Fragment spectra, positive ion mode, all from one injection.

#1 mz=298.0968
55.9364:10 56.8011:11 60.8182:13 85.1932:12 91.2869:21 132.7633:13 134.0497:13 136.0619:100[C5H6N5+] 137.7005:14 155.3594:13
What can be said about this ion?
Composition C11H16N5O3S+; not identified further. May be an in-source fragment. Elutes at 7.9 min. Energy setting: 35.

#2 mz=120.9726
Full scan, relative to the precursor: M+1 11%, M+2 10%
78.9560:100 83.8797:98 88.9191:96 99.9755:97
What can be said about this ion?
Likely inorganic or metal-containing ion. Elutes at 15.1 min. Energy setting: 35.

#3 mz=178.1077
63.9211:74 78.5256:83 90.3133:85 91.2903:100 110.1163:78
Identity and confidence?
Ion formula probably C7H16NO4+. This scan alone may not settle the call. Much of the strong signal is not assigned to this ion. The spectrum may be mixed. Elutes at 3.4 min. Energy setting: 35.

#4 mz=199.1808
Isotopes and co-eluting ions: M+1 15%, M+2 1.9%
72.1054:8 74.0972:100[C4H12N+] 92.0962:8 100.0764:45[C5H10NO+ (C6H13N lost)] 168.8575:9 199.1817:31[C11H23N2O+ precursor]
Which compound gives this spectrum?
Ion C11H23N2O+, likely [M+H]+ of C11H22N2O; structure open. Likely class: Organic carbonic acids and derivatives. Elutes at 14.9 min. Energy setting: 35.
Chance of each structure for C11H22N2O [M+H]+: 3-cyclohexyl-1,1-diethylurea, CCN(CC)C(=O)NC1CCCCC1 0.40; CCCN1CN2CCOC2C(C)(C)C1 0.05; not listed 0.55

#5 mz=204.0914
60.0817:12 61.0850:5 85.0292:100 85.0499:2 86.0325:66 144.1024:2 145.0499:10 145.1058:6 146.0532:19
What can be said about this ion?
Low-mass fragments fit 60.0817 C3H10N+. The spectrum may be mixed. Elutes at 4.5 min. Energy setting: 35.

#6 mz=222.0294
70.0663:24[C4H8N+] 86.0973:100[C5H12N+] 153.1398:29 162.9570:73[C2H5KO4P+ (C3H9N lost)] 222.0310:49[C5H14KNO4P+ precursor]
Annotation?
Ion formula probably C5H14KNO4P+. Elutes at 8.3 min. Energy setting: 35.
Chance of each structure for C5H14NO4P [M+K]+: Phosphocholine, C[N+](C)(C)CCOP(=O)([O-])O 0.44; not listed 0.56

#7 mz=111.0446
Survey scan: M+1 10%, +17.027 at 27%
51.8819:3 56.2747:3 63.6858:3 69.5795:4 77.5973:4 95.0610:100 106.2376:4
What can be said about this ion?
Ion formula probably C6H7O2+. May be an in-source fragment. Much of the strong signal is not assigned to this ion. Elutes at 6.8 min. Energy setting: 35.

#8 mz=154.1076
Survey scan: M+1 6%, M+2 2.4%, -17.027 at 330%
71.0500:41[C4H7O+ (CH9NO3 lost)] 83.0499:11[C5H7O+ (H9NO3 lost)] 89.0604:8[C4H9O2+ (CH7NO2 lost)] 101.0603:18[C5H9O2+ (2 H2O + NH3 lost)] 119.0708:100[C5H11O3+ (H2O + NH3 lost)] 137.0812:57[C5H13O4+ (NH3 lost)]
Best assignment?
[M+NH4]+ of C5H12O4, probably Pentaerythritol, OCC(CO)(CO)CO. Elutes at 4.5 min. Energy setting: 35.
Chance of each structure for C5H12O4 [M+NH4]+: Pentaerythritol, OCC(CO)(CO)CO 0.74; 2-Methylerythritol, CC(O)(CO)C(O)CO 0.03; not listed 0.23

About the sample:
Sample origin: Mus musculus
MS platform: Thermo Q Exactive Orbitrap
Time: embryonic day 10
Genotype: Akita diabetic dam
Health: diabetic pregnancy (hyperglycemic)
Treatment: 13C-glucose infusion of dam for 3 hours
Material: fetal heart
Sample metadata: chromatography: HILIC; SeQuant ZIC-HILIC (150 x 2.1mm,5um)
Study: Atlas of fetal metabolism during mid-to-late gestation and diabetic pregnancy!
